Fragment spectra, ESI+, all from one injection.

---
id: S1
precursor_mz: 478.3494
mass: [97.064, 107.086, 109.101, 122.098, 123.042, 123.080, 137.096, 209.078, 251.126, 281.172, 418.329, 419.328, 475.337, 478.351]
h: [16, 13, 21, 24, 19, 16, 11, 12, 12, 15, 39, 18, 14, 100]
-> Neutral losses: C2H4O2 to 418.329. Fragments with one fitting formula: 137.096 C9H13O+, 109.101 C8H13+, 107.086 C8H11+. Elutes at 388 s.

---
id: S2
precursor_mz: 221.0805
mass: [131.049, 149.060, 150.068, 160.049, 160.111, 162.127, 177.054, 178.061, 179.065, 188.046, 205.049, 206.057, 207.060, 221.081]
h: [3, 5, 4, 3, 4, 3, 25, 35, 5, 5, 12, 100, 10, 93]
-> Likely Eugenitin, COc1cc2oc(C)cc(=O)c2c(O)c1C or a close isomer (C12H12O4, [M+H]+). Class: Benzopyrans. Confidence 0.78. Elutes at 449 s.
Candidates for C12H12O4 [M+H]+, with the chance of each: Eugenitin, COc1cc2oc(C)cc(=O)c2c(O)c1C: 18%; 2,6-dimethyl-5-methoxyl-7-hydroxylchromone, COc1c(C)c(O)cc2oc(C)cc(=O)c12: 6%; Isoeugenitin, COc1cc(O)c2c(=O)cc(C)oc2c1C: 4%; none of these: 72%
Annotated peaks: 221.081 C12H13O4+ (precursor); 206.057 C11H10O4+•; 205.049 C11H9O4+ (CH4 lost); 178.061 C10H10O3+•; 177.054 C10H9O3+ (C2H4O lost); 149.060 C9H9O2+ (C3H4O2 lost)

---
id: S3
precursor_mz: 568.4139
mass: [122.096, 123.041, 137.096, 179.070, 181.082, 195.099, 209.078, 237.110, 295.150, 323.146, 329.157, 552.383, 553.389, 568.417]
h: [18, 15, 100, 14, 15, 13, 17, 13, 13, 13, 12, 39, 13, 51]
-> Fragments with one fitting formula: 137.096 C9H13O+, 122.096 C8H12N+. Elutes at 452 s.

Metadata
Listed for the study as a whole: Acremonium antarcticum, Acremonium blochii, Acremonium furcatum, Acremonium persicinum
MS platform: impact HD
Preparation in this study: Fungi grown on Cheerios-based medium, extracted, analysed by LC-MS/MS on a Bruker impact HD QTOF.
Medium: Cheerios-based medium
Method: LC-MS/MS, Bruker impact HD
Study: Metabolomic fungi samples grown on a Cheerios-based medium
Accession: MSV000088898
